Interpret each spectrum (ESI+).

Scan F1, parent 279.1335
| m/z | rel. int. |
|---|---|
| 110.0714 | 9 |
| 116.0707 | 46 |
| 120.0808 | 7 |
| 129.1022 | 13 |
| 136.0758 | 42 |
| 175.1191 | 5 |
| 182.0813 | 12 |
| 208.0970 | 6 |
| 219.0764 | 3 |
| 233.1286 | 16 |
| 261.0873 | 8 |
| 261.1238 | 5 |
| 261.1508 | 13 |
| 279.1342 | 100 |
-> Precursor loses H2O to 261.1238, CH2O2 to 233.1286. Fragments: 261.1238 C14H17N2O3+, 233.1286 C13H17N2O2+, 208.0970 C11H14NO3+, 182.0813 C9H12NO3+, 136.0758 C8H10NO+, 116.0707 C5H10NO2+. Tentatively tyrosyl-proline, NC(Cc1ccc(O)cc1)C(=O)N1CCCC1C(=O)O or a related isomer (C14H18N2O4, [M+H]+). Class: Carboxylic acids and derivatives. Retention 0.7 min.
Ranked candidates for C14H18N2O4 [M+H]+: tyrosyl-proline, NC(Cc1ccc(O)cc1)C(=O)N1CCCC1C(=O)O (0.21); none of these (0.79)

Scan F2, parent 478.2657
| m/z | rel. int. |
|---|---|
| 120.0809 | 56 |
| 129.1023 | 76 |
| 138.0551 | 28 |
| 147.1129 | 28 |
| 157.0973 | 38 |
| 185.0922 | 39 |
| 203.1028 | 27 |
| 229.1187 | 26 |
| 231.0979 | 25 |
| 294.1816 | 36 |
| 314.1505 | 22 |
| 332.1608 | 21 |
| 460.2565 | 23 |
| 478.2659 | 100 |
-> Precursor loses H2O to 460.2565. Fragment formulas: 294.1816 C15H24N3O3+, 185.0922 C8H13N2O3+, 157.0973 C7H13N2O2+. Ion formula probably C23H36N5O6+. Retention 0.7 min.

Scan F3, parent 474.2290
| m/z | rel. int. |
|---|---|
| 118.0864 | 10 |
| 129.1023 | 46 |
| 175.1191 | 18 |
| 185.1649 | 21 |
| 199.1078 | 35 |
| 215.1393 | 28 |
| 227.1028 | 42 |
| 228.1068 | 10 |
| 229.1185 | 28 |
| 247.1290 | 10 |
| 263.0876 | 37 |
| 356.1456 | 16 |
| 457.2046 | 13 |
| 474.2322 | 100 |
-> Low-mass fragments fit 118.0864 C5H12NO2+. No formula scored well. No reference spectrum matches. Retention 0.7 min.

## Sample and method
Organism: Pseudomonas sp. OV508
Acquired on: Q Exactive
Preparation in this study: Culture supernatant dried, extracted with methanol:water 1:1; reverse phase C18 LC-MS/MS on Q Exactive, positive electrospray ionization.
Strain: Pseudomonas sp. OV508
Medium: R2A
Material: culture supernatant
Extract: methanol-water (1:1)
Method: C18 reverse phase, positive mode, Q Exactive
Title: Populus trees 153 microbial isolates
